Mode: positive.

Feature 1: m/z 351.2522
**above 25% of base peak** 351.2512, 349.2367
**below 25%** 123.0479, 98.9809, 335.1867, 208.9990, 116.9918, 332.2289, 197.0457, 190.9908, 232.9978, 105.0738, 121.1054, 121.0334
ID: Ion formula probably C19H36NaO4+. Another ion of the same compound would help confirm this. RT = 407 s

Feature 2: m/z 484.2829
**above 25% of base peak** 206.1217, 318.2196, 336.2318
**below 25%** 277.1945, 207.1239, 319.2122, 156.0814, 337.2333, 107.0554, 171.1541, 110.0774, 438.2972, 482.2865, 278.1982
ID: Composition C27H38N3O5+; not identified further. This scan alone may not settle the call. Estimated probability 0.92. RT = 237 s.
Fragment ions: 156.0814 C11H10N+ | 318.2196 C18H28N3O2+

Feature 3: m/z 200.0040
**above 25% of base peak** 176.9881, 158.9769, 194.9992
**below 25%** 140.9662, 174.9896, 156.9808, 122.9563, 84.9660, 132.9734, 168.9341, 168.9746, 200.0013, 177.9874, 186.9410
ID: Reads as inorganic or metal-containing ion. Estimated probability 0.80. RT = 751 s

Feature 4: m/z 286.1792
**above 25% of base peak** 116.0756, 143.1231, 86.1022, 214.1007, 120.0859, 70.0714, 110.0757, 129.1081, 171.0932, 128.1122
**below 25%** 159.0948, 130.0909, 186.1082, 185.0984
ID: Likely formula C13H23N3O4 ([M+H]+, ion C13H24N3O4+). Much of the strong signal is not assigned to this ion. RT = 173 s

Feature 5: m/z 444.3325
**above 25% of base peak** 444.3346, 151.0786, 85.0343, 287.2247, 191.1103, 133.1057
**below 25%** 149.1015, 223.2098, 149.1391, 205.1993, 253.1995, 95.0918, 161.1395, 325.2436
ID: Ion formula probably C24H46NO6+. RT = 360 s

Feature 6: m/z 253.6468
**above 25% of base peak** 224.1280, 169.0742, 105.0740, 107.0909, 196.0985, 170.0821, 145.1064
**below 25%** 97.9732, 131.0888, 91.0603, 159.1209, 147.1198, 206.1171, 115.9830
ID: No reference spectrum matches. Formula: undetermined. RT = 323 s

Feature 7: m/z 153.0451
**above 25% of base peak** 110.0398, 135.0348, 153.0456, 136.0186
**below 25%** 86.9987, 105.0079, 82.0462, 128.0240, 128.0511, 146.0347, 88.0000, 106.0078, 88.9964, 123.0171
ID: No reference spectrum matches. Formula: undetermined. Neutral losses: NH3 to 136.0186, H2O to 135.0348, HNCO to 110.0398. RT = 27 s

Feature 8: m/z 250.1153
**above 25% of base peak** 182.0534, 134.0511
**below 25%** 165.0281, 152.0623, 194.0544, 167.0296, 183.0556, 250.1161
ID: Ion formula probably C11H16N5S+. This scan alone may not settle the call. Much of the strong signal is not assigned to this ion. RT = 283 s

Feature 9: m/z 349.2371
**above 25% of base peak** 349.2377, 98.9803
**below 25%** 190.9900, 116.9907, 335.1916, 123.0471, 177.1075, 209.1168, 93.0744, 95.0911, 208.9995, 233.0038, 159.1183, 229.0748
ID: Ion formula probably C21H33O4+. This scan alone may not settle the call. RT = 413 s

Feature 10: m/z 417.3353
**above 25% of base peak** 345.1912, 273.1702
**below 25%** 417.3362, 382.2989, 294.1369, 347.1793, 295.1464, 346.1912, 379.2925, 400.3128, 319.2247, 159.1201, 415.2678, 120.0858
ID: Ion formula probably C27H45O3+. This scan alone may not settle the call. Much of the strong signal is not assigned to this ion. RT = 265 s

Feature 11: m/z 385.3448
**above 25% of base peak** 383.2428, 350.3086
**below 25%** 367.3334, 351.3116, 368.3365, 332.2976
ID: Likely formula C22H44N2O3 ([M+H]+, ion C22H45N2O3+). Much of the strong signal is not assigned to this ion. RT = 324 s

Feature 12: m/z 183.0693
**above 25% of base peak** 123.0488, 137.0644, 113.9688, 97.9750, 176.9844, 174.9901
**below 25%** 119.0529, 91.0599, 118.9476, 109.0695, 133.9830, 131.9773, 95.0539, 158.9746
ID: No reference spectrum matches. Formula: undetermined. Neutral losses: CH2O2 to 137.0644, C2H4O2 to 123.0488, CH2O2 + H2O to 119.0529, C2H2O3 to 109.0695. RT = 139 s

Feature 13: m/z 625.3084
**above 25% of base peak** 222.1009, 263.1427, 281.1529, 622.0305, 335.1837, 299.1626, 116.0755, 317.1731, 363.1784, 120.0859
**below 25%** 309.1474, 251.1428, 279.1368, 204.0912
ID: Likely formula C29H44N4O11 ([M+H]+, ion C29H45N4O11+). Estimated probability 0.79. RT = 224 s.
Fragment ions: 279.1368 C14H19N2O4+ | 299.1626 C14H23N2O5+ | 309.1474 C15H21N2O5+ | 317.1731 C14H25N2O6+ | 363.1784 C15H27N2O8+
Ranked candidates for C29H44N4O11 [M+H]+: 0.08 CC(C)CC(NC(=O)C(CO)NCC(=O)C(O)C(O)C(O)CO)C(=O)NC(Cc1ccccc1)C(=O)N1CCCC1C(=O)O (in silico) | 0.06 CCC(C)C(NC(=O)C(CO)NCC(=O)C(O)C(O)C(O)CO)C(=O)NC(Cc1ccccc1)C(=O)N1CCCC1C(=O)O (in silico) | 0.86 none of these

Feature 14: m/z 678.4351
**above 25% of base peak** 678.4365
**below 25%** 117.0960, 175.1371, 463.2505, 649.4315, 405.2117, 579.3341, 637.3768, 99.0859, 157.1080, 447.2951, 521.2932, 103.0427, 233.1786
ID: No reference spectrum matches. Formula: undetermined. RT = 477 s

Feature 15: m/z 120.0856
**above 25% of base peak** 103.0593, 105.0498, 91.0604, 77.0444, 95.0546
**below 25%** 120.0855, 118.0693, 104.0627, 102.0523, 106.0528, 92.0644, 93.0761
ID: Ion formula probably C5H14NS+. The call may need more than this one scan. Much of the strong signal is not assigned to this ion. RT = 42 s

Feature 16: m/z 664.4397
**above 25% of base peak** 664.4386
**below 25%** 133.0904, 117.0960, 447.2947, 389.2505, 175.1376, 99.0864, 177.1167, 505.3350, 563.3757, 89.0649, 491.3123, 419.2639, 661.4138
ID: Ion formula probably C30H66NO12S+. The call may need more than this one scan. RT = 548 s

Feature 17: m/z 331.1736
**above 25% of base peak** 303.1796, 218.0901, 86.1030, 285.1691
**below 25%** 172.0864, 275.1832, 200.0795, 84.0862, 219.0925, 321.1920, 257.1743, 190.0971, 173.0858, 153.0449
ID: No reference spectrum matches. Formula: undetermined. Neutral losses: CO to 303.1796, CH2O2 to 285.1691, C2H2O3 to 257.1743. RT = 30 s

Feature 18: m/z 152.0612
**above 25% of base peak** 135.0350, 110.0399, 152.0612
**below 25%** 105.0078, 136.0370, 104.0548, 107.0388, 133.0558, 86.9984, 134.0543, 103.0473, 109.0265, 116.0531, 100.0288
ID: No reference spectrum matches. Formula: undetermined. Neutral losses: NH3 to 135.0350, CH3NO to 107.0388. RT = 41 s

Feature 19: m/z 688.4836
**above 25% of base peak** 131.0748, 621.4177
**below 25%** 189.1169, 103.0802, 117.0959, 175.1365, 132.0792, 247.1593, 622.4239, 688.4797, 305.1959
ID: Ion formula probably C33H70NO13+. This scan alone may not settle the call. Estimated probability 0.84. RT = 366 s

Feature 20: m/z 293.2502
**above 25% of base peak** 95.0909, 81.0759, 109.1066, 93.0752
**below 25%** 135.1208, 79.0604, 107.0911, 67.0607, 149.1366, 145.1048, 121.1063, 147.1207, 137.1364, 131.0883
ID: Likely formula C19H32O2 ([M+H]+, ion C19H33O2+). Much of the strong signal is not assigned to this ion. RT = 452 s

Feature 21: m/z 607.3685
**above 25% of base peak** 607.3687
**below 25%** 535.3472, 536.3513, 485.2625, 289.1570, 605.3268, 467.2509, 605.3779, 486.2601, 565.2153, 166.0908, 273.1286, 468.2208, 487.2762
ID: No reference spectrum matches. Tentative formulas, best first: C34H57O5P2+ (score 0.10, explains 75%). RT = 316 s

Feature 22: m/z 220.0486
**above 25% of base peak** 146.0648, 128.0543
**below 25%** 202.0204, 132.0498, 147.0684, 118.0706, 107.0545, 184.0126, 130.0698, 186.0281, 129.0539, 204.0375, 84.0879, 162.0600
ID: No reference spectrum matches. Tentative formulas, best first: C8H14NO2S2+ (score 0.18, explains 58%). RT = 185 s

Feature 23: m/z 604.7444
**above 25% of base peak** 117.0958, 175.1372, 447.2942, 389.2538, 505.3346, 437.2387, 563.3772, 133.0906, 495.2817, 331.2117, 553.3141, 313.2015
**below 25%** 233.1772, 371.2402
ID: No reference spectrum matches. Formula: undetermined. RT = 519 s

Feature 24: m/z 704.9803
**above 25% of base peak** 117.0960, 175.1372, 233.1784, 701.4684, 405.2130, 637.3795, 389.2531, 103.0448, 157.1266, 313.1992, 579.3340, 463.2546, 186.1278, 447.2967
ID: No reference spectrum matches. Tentative formulas, best first: C18H21BrF2KN4O16+ (score 1.00, explains 44%). If right, neutral C18H21BrF2N4O16, [M+K]+. RT = 489 s

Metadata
Source: Mus musculus
Mass spectrometer: impact
Preparation in this study: Frozen fecal pellets extracted with 50% methanol; reverse-phase C18 LC-MS on a Bruker maXis Impact QTOF, ESI positive mode.
Treatment: uninfected control
Health: healthy
Method: LC-MS C18 positive ESI, maXis Impact
Infection phase: post
Latitude and longitude as deposited: 32.84 N, 117.26 W
Time: day 17 post-infection
Extract: 50% methanol
Material: feces
